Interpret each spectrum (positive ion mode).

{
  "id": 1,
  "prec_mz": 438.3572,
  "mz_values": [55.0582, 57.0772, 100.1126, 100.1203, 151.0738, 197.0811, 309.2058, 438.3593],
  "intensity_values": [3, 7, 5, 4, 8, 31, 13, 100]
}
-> Ranked ion formulas (unconfirmed): C26H48NO4+ (score 0.50, explains 55%). If right, neutral C26H47NO4, [M+H]+. If C26H48NO4+: peaks explained: 309.2058 C18H29O4+, 197.0811 C10H13O4+, 100.1126 C6H14N+. Elutes at 1.9 min.

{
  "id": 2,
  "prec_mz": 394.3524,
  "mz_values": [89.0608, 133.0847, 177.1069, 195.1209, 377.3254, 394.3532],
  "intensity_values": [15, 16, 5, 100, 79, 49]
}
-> Tentative composition C21H48NO5+. The call may need more than this one scan. Elutes at 2.1 min.

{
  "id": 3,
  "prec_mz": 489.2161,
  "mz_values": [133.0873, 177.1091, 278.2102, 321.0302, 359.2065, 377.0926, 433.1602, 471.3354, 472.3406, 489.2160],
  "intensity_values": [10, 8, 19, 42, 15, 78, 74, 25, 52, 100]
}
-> Tentative composition C23H39O7P2+. This ion alone may not settle the call. Elutes at 2.1 min.

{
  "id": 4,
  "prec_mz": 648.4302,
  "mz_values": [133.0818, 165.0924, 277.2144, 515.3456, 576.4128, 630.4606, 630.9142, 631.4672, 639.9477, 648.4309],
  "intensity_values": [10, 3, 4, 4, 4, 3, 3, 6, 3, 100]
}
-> Tentative composition C33H62NO11+. The call may need more than this one scan. Elutes at 2.4 min.

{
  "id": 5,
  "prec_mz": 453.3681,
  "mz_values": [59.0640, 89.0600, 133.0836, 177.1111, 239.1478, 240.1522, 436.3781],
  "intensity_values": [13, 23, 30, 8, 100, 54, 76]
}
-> Composition C26H49N2O4+; not identified further. This ion alone may not settle the call. Elutes at 2.5 min.

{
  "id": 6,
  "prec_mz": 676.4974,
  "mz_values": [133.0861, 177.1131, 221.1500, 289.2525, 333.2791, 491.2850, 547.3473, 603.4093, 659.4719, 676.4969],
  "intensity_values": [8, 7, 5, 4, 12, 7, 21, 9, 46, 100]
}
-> C36H70NO10+; most likely C36H66O10 as [M+NH4]+. No structure assigned. Likely class: Benzene and substituted derivatives. Confidence 0.89. Elutes at 2.0 min.
Fragment ions: 676.4969 C36H70NO10+ precursor; 659.4719 C36H67O10+; 603.4093 C32H59O10+; 547.3473 C28H51O10+; 491.2850 C24H43O10+; 333.2791 C22H37O2+; 289.2525 C20H33O+

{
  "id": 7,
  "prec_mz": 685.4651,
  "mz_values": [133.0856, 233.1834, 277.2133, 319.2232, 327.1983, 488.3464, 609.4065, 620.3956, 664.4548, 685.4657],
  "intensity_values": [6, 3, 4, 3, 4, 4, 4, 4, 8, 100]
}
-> No confident match or formula. Elutes at 2.4 min.

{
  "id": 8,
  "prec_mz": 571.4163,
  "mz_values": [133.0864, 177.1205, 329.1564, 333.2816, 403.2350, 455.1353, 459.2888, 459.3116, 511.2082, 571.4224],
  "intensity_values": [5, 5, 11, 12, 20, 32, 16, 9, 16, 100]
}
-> Fragments with one fitting formula: 133.0864 C6H13O3+. Elutes at 2.2 min.

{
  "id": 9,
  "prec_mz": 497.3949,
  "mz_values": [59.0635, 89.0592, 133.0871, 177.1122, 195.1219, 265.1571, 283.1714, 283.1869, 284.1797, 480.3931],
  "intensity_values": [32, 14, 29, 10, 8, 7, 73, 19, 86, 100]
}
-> Tentative composition C28H53N2O5+. This ion alone may not settle the call. Elutes at 2.5 min.

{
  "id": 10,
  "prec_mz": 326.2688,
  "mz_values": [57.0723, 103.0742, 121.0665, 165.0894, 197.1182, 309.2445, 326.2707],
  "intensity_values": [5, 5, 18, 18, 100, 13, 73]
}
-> Tentative composition C19H36NO3+. This scan alone may not settle the call. Confidence 0.51. Elutes at 1.7 min.
Fragment ions: 326.2707 C19H36NO3+ precursor; 309.2445 C19H33O3+; 197.1182 C11H17O3+

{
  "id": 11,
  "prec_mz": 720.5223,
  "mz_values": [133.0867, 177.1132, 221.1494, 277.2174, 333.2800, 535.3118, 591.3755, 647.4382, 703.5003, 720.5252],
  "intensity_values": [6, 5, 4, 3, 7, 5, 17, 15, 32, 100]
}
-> Losses from the precursor: NH3 to 703.5003. Fragments with one fitting formula: 133.0867 C6H13O3+. Possible markers: 133.0867 (polyethylene glycol unit). Elutes at 2.1 min.

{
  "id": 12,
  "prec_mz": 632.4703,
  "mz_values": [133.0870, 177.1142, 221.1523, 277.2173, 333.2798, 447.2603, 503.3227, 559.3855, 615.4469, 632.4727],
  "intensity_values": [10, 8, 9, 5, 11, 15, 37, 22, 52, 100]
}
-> Tentative composition C34H66NO9+. Likely class: Benzene and substituted derivatives. Confidence 0.69. Elutes at 2.1 min.
Structure candidates for C34H62O9 [M+NH4]+, most likely first: CC(C)(C)CC(C)(C)c1ccc(OCCOCCOCCOCCOCCOCCOCCOCCO)c(C(C)(C)C)c1 (in silico), p=10%; CC(C)(C)c1ccc(OCCOCCOCCOCCOCCOCCOCCOCCO)c(C(C)(C)C)c1C(C)(C)C, p=7%; CC(C)(C)c1cc(C(C)(C)C)c(OCCOCCOCCOCCOCCOCCOCCOCCO)c(C(C)(C)C)c1 (in silico), p=3%; not listed, p=80%
Fragment ions: 632.4727 C34H66NO9+ precursor; 615.4469 C34H63O9+; 559.3855 C30H55O9+; 503.3227 C26H47O9+; 447.2603 C22H39O9+; 333.2798 C22H37O2+; 277.2173 C18H29O2+; 221.1523 C14H21O2+

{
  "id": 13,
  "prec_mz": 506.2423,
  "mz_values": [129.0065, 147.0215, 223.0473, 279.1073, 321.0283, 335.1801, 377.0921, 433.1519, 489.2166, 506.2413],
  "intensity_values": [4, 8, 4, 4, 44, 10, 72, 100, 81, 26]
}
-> C23H42NO7P2+; most likely C23H38O7P2 as [M+NH4]+. No structure assigned. Confidence 0.81. Elutes at 2.1 min.
Structure candidates for C23H38O7P2 [M+NH4]+, most likely first: CC(C)(C)c1cc(C(C)(C)C)c(OP2OCC3(CO2)COP(=O)(O)OC3)c(C(C)(C)C)c1 (in silico), p=18%; not listed, p=82%
Fragment ions: 506.2413 C23H42NO7P2+ precursor; 489.2166 C23H39O7P2+; 433.1519 C19H31O7P2+; 377.0921 C15H23O7P2+; 321.0283 C11H15O7P2+; 147.0215 C5H8O3P+

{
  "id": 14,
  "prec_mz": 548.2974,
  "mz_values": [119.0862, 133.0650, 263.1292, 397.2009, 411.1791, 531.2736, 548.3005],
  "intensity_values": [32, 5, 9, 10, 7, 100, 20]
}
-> C33H42NO6+; most likely C33H38O6 as [M+NH4]+. No structure assigned. Confidence 0.90. Elutes at 2.1 min.
Fragment ions: 548.3005 C33H42NO6+ precursor; 531.2736 C33H39O6+; 411.1791 C24H27O6+; 397.2009 C24H29O5+; 263.1292 C15H19O4+; 133.0650 C9H9O+; 119.0862 C9H11+

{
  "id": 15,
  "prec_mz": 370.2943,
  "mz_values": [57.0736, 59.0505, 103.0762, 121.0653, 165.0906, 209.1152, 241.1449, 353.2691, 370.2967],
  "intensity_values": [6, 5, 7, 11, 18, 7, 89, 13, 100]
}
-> Likely COCCOCCOCCOc1ccc(C(C)(C)CC(C)(C)C)cc1 (C21H36O4, [M+NH4]+). Confidence 0.74. Elutes at 1.7 min.
Structure candidates for C21H36O4 [M+NH4]+, most likely first: COCCOCCOCCOc1ccc(C(C)(C)CC(C)(C)C)cc1, p=74%; not listed, p=26%
Fragment ions: 370.2967 C21H40NO4+ precursor; 353.2691 C21H37O4+; 241.1449 C13H21O4+; 165.0906 C10H13O2+; 121.0653 C8H9O+; 103.0762 C5H11O2+

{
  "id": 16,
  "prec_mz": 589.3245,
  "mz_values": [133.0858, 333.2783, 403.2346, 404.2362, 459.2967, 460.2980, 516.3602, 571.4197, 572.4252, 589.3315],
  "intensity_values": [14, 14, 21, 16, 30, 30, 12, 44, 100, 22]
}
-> Tentative composition C35H45N2O6+. This ion alone may not settle the call. Elutes at 2.1 min.

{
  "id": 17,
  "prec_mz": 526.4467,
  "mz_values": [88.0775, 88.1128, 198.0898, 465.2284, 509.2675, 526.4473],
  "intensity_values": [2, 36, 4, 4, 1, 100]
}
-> Ranked ion formulas (unconfirmed): C31H60NO5+ (score 0.26, explains 54%). Fragments with one fitting formula: 88.1128 C5H14N+. Elutes at 2.5 min.

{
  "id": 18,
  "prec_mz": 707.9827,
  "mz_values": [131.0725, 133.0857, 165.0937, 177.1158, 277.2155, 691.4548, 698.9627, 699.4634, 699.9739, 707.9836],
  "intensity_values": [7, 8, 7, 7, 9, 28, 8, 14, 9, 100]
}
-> Unknown. Elutes at 2.1 min.

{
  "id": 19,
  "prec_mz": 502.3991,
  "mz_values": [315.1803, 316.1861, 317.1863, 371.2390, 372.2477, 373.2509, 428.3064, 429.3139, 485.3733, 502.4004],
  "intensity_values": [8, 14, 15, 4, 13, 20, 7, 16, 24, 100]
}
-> Ranked ion formulas (unconfirmed): C30H52N3O3+ (score 0.83, explains 51%). If C30H52N3O3+: peaks explained: 485.3733 C30H49N2O3+, 429.3139 C26H41N2O3+, 373.2509 C22H33N2O3+, 317.1863 C18H25N2O3+. Losses from the precursor: NH3 to 485.3733. Elutes at 2.4 min.

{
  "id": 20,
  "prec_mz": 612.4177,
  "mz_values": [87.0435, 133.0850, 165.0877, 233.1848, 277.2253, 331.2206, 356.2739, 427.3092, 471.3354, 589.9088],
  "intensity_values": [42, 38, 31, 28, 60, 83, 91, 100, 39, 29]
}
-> Fragments with one fitting formula: 87.0435 C4H7O2+. Elutes at 2.5 min.

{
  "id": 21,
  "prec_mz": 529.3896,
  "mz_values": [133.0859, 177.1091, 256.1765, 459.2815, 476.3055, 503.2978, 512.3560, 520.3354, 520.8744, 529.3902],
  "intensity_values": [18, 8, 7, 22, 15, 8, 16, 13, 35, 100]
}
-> No annotation. Elutes at 2.3 min.

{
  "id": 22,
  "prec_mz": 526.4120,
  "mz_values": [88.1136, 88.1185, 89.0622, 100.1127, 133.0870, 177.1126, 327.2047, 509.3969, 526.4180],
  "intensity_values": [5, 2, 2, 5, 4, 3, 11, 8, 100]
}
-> Fragments with one fitting formula: 133.0870 C6H13O3+, 100.1127 C6H14N+. Possible markers: 133.0870 (polyethylene glycol unit). Elutes at 1.8 min.

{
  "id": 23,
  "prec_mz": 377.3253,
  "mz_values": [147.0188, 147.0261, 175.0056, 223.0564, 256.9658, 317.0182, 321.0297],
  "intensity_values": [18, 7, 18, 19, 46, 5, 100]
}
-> Tentative composition C21H45O5+. This scan alone may not settle the call. Elutes at 2.1 min.

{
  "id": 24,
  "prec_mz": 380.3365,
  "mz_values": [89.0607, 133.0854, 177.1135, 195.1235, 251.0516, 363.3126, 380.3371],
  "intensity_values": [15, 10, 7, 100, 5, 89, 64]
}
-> [M+NH4]+ of C20H42O5; probably 3,6,9,12-Tetraoxatetracosan-1-ol, CCCCCCCCCCCCOCCOCCOCCOCCO or a near isomer. Likely class: Organooxygen compounds. Confidence 0.79. Elutes at 1.8 min.
Structure candidates for C20H42O5 [M+NH4]+, most likely first: 3,6,9,12-Tetraoxatetracosan-1-ol, CCCCCCCCCCCCOCCOCCOCCOCCO, p=79%; 2-[2-[2-[2-(3-methylundecoxy)ethoxy]ethoxy]ethoxy]ethanol, CCCCCCCCC(C)CCOCCOCCOCCOCCO, p=4%; not listed, p=17%
Fragment ions: 380.3371 C20H46NO5+ precursor; 363.3126 C20H43O5+; 195.1235 C8H19O5+

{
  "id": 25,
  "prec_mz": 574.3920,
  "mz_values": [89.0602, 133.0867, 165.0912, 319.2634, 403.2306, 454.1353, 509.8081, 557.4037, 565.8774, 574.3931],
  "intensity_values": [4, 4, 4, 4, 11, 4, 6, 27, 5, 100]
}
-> Fragments with one fitting formula: 133.0867 C6H13O3+, 89.0602 C4H9O2+. Elutes at 1.7 min.

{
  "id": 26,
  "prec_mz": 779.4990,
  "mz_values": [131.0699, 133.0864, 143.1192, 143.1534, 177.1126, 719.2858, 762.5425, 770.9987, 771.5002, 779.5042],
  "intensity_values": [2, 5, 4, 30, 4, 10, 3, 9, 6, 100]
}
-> Fragments with one fitting formula: 143.1534 C8H19N2+, 133.0864 C6H13O3+. Possible markers: 133.0864 (polyethylene glycol unit). Elutes at 2.5 min.

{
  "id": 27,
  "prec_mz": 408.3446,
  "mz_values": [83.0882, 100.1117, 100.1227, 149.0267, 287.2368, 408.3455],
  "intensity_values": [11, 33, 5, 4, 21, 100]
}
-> Tentative composition C25H46NO3+. This scan alone may not settle the call. Elutes at 1.8 min.

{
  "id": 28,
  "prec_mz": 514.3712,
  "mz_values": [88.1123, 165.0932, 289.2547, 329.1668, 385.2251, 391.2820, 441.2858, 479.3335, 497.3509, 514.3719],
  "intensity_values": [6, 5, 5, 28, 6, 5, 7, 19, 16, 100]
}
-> Losses from the precursor: H2O + NH3 to 479.3335. Fragments with one fitting formula: 88.1123 C5H14N+. Elutes at 2.1 min.

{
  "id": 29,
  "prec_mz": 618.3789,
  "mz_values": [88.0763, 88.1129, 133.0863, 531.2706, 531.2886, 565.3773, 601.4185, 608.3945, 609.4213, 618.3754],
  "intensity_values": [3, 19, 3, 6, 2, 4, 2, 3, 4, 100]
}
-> Fragments with one fitting formula: 133.0863 C6H13O3+, 88.1129 C5H14N+, 88.0763 C4H10NO+. Possible markers: 133.0863 (polyethylene glycol unit). Elutes at 2.1 min.

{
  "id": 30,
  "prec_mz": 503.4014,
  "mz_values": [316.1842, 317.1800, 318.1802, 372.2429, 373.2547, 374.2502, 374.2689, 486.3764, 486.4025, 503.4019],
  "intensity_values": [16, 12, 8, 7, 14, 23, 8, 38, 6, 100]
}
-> Ranked ion formulas (unconfirmed): C31H55N2OS+ (score 0.45, explains 56%). Losses from the precursor: NH3 to 486.3764. Elutes at 2.3 min.

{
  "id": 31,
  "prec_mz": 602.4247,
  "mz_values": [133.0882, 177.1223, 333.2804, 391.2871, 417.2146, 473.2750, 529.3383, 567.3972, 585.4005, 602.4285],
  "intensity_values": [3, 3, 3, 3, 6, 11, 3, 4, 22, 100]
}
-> Losses from the precursor: NH3 to 585.4005. Elutes at 1.9 min.

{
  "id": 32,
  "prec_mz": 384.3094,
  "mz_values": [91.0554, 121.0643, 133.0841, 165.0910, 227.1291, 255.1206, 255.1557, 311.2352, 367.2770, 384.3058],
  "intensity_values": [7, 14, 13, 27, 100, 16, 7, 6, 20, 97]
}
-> Ranked ion formulas (unconfirmed): C22H42NO4+ (score 0.54, explains 43%). If right, neutral C22H41NO4, [M+H]+. If C22H42NO4+: peaks explained: 227.1291 C12H19O4+, 165.0910 C10H13O2+, 121.0643 C8H9O+. Elutes at 1.8 min.

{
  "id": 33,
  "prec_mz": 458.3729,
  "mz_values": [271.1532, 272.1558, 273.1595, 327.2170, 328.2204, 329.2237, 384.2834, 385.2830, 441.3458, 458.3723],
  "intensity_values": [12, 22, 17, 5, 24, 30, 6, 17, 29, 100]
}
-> Tentative composition C26H50NO5+. The selected precursor is its M+2 isotope peak. Elutes at 2.4 min.

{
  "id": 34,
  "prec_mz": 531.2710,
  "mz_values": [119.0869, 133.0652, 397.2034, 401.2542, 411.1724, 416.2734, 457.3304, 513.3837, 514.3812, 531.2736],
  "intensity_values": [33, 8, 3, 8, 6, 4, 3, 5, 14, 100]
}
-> Tentative composition C33H39O6+. This ion alone may not settle the call. Elutes at 2.1 min.

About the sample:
Species: Rattus norvegicus
Treatment: 10 minutes exercise
Strain: low capacity runner (LCR)
Method: positive mode
Material: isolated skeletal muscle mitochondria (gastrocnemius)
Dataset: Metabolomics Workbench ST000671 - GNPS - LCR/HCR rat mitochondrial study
